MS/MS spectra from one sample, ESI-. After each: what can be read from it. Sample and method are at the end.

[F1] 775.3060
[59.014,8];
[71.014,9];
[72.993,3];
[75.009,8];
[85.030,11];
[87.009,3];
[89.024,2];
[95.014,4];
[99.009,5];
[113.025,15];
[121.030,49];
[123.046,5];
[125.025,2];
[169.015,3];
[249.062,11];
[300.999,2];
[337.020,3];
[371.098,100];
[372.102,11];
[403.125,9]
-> By mass alone: 113.025 C5H5O3-, 85.030 C4H5O2-, 75.009 C2H3O3-, 71.014 C3H3O2-, 59.014 C2H3O2-. Collision energy 27.5.

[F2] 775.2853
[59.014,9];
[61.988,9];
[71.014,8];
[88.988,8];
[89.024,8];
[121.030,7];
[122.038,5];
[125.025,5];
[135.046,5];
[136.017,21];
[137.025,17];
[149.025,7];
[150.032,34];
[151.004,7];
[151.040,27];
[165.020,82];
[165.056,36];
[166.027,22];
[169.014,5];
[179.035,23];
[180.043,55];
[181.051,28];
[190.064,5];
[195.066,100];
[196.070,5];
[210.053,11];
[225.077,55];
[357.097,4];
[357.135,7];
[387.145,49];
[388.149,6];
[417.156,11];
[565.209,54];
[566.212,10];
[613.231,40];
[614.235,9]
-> By mass alone: 125.025 C6H5O3-, 89.024 C3H5O3-, 71.014 C3H3O2-, 59.014 C2H3O2-. Collision energy 27.5.

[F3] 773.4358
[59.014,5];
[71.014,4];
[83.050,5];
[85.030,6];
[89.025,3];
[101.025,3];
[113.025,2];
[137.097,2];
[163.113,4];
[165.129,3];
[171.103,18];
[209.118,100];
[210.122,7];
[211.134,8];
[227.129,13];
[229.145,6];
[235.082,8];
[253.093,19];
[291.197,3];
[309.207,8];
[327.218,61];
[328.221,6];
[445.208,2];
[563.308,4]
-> Best ion formula, uncertain: C39H65O15-. Estimated probability 0.59. Collision energy 27.5.

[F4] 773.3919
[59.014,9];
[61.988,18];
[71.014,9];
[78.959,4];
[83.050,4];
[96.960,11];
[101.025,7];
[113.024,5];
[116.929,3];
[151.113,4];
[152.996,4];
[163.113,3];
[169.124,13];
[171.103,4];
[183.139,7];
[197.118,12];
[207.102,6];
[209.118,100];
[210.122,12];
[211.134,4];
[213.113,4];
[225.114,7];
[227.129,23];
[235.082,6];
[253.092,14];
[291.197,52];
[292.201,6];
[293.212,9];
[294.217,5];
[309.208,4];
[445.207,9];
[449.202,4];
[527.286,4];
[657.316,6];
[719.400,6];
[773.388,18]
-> By mass alone: 169.124 C10H17O2-, 101.025 C4H5O3-, 71.014 C3H3O2-, 59.014 C2H3O2-. Collision energy 27.5.

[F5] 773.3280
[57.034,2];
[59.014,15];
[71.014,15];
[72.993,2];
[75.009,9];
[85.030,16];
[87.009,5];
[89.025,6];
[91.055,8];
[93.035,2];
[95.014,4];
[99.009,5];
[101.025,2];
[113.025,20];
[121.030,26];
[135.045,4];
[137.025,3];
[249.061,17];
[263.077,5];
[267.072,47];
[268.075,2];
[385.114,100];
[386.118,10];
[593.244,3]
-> By mass alone: 113.025 C5H5O3-, 99.009 C4H3O3-, 91.055 C7H7-, 89.025 C3H5O3-, 85.030 C4H5O2-, 75.009 C2H3O3-, 71.014 C3H3O2-, 59.014 C2H3O2-. Possible markers: 113.025 (hexuronic acid or hexose fragment). Collision energy 27.5.

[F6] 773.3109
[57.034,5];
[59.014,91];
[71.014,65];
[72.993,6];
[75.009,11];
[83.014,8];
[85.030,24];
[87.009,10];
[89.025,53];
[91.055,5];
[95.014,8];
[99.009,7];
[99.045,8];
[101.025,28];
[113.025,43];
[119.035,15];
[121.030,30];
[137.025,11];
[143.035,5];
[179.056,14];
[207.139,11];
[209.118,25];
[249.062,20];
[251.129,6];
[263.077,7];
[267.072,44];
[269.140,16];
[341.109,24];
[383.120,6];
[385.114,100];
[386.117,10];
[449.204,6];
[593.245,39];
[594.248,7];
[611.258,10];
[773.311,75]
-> By mass alone: 119.035 C4H7O4-, 113.025 C5H5O3-, 101.025 C4H5O3-, 89.025 C3H5O3-, 85.030 C4H5O2-, 75.009 C2H3O3-, 71.014 C3H3O2-, 59.014 C2H3O2-. Possible markers: 113.025 (hexuronic acid or hexose fragment), 89.025 (lactate). Collision energy 27.5.

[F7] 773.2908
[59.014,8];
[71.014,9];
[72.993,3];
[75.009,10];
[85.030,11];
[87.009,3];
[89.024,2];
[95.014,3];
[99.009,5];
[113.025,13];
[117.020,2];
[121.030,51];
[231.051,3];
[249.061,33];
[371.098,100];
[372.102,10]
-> By mass alone: 113.025 C5H5O3-, 99.009 C4H3O3-, 85.030 C4H5O2-, 75.009 C2H3O3-, 71.014 C3H3O2-, 59.014 C2H3O2-. Collision energy 27.5.

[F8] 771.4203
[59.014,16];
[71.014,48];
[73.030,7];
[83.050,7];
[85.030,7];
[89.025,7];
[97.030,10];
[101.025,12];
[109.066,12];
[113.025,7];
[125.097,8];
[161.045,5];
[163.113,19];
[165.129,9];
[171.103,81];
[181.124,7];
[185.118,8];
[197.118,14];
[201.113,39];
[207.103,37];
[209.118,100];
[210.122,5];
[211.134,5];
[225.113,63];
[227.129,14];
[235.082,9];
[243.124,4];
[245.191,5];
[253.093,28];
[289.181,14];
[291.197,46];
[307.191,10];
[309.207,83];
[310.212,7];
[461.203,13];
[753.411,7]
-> Fragments: 309.207 C18H29O4-, 209.118 C12H17O3-, 171.103 C9H15O3-. Best ion formula, uncertain: C39H63O15-. Estimated probability 0.59. Collision energy 27.5.

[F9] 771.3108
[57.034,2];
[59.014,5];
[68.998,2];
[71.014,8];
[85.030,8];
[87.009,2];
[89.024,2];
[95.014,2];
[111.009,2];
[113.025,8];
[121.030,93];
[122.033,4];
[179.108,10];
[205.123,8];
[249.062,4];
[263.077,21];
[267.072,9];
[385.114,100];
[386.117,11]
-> By mass alone: 113.025 C5H5O3-, 85.030 C4H5O2-, 71.014 C3H3O2-, 59.014 C2H3O2-. Collision energy 27.5.

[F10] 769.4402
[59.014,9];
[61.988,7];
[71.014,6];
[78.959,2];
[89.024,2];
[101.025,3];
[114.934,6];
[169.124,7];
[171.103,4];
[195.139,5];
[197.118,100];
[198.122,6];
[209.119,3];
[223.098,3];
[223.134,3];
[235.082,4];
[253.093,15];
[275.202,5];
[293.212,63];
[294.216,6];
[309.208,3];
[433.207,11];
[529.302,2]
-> Peaks explained: 293.212 C18H29O3-, 253.093 C9H17O8-, 197.118 C11H17O3-. Best ion formula, uncertain: C40H65O14-. Estimated probability 0.51. Collision energy 27.5.

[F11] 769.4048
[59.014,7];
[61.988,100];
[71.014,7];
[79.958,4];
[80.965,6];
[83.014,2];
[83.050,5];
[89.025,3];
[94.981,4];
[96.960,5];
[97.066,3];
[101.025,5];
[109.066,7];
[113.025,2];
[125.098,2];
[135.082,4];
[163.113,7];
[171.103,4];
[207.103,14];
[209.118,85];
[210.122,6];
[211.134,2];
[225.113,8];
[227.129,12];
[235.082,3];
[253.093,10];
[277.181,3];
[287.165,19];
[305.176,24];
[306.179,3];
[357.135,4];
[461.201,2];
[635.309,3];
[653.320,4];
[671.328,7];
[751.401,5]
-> By mass alone: 163.113 C11H15O-, 109.066 C7H9O-, 101.025 C4H5O3-, 83.050 C5H7O-, 71.014 C3H3O2-, 59.014 C2H3O2-. Collision energy 27.5.

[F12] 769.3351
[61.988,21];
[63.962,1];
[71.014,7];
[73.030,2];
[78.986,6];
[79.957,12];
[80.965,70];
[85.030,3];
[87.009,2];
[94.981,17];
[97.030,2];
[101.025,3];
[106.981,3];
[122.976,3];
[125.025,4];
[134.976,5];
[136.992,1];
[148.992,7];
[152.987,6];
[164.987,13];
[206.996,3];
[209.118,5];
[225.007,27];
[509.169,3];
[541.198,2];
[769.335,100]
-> By mass alone: 125.025 C6H5O3-, 71.014 C3H3O2-. Collision energy 27.5.

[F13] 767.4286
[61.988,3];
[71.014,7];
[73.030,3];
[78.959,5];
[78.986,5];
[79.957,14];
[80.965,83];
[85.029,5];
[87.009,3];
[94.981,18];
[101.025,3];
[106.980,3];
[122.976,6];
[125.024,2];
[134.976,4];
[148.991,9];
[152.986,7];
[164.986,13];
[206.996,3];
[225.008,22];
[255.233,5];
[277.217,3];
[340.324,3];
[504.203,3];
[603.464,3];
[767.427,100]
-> Assigned ions: 225.008 C6H9O7S-, 94.981 CH3O3S-, 80.965 HO3S-. A weak lead: SQDG 28:1;O2, C37H68O14S, [M-H]-. Estimated probability 0.78. Collision energy 27.5.

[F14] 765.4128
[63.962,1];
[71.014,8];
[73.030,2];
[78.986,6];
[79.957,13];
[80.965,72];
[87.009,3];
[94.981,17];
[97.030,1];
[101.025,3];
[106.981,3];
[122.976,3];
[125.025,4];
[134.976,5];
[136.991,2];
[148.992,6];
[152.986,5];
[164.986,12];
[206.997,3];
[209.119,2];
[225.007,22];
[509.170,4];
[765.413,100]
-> Fragments: 225.007 C6H9O7S-, 164.986 C4H5O5S-, 94.981 CH3O3S-, 80.965 HO3S-, 78.986 CH3O2S-, 71.014 C3H3O2-. Best ion formula, uncertain: C37H65O14S-. Estimated probability 0.50. Collision energy 27.5.

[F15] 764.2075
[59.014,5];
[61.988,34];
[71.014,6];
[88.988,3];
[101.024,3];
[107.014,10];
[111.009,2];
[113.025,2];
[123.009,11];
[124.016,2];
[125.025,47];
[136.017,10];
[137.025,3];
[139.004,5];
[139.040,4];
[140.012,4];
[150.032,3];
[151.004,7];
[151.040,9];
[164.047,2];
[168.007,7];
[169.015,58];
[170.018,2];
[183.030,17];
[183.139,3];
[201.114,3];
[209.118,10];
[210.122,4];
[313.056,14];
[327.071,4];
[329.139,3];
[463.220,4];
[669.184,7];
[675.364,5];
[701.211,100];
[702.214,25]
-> By mass alone: 125.025 C6H5O3-, 71.014 C3H3O2-. Collision energy 27.5.

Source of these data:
Study organism: Quercus aliena var. acutiserrata
Acquired on: Q Exactive
Dataset: Reference metabolome of Quercus aliena var. acutiserrata, several tissues, redundant spectra removed
